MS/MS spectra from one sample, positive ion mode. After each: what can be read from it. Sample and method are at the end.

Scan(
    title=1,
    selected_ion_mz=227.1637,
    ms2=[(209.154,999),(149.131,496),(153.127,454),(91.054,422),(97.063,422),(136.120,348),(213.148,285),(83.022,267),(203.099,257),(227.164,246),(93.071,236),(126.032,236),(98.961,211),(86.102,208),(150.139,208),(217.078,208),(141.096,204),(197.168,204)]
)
Best ion formula, uncertain: C13H23O3+. tR 4.3 min.

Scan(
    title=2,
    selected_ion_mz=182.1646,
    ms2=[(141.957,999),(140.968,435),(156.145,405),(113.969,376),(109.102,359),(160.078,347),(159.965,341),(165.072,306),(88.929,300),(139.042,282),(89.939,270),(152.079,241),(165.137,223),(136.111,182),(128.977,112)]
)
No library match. No confident formula. Precursor loses NH3 to 165.137. Fragments with one fitting formula: 109.102 C8H13+. tR 4.5 min.

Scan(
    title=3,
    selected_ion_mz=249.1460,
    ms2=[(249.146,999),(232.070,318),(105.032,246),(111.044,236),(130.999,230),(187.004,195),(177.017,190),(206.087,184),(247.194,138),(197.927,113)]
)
Best ion formula, uncertain: C13H22NaO3+. Another ion of the same compound would help confirm this. tR 3.8 min.

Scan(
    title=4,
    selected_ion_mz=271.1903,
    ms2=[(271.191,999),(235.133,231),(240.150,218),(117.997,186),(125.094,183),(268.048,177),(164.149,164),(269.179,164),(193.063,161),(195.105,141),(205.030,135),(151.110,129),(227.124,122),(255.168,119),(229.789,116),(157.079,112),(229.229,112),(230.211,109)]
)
Best ion formula, uncertain: C15H27O4+. A better scan would help confirm this. Much of the strong signal is not assigned to this ion. tR 4.5 min.

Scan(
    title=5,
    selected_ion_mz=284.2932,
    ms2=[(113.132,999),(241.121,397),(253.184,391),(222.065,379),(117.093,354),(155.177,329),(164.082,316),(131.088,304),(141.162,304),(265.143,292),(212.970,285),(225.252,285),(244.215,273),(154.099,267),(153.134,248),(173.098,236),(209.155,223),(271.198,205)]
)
Best ion formula, uncertain: C18H38NO+. A better scan would help confirm this. Much of the strong signal is not assigned to this ion. tR 4.2 min.

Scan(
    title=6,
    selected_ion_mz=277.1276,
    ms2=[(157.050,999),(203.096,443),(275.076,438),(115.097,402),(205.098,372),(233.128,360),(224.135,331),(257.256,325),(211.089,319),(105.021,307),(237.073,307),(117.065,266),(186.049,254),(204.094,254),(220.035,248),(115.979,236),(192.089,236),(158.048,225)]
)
Tentatively Triethyl citrate, CCOC(=O)CC(O)(CC(=O)OCC)C(=O)OCC (C12H20O7, [M+H]+). Much of the strong signal is not assigned to this ion. tR 4.5 min.

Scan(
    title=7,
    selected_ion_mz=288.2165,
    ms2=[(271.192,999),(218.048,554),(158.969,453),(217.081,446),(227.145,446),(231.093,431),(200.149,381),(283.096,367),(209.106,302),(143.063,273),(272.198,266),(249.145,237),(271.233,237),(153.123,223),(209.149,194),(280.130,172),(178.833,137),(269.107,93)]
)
The ion is C15H30NO4+. A better scan would help confirm this. Much of the strong signal is not assigned to this ion. tR 4.2 min.

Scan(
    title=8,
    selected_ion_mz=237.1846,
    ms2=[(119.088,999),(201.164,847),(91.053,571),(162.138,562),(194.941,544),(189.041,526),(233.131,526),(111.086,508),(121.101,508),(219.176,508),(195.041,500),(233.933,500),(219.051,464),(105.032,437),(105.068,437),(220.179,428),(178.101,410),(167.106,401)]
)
The ion is C15H25O2+. Much of the strong signal is not assigned to this ion. tR 4.1 min.

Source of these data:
Study organism: Homo sapiens
Instrument: maXis
Material: personal beauty product
Method: UPLC-Q-TOF maXis positive mode
Data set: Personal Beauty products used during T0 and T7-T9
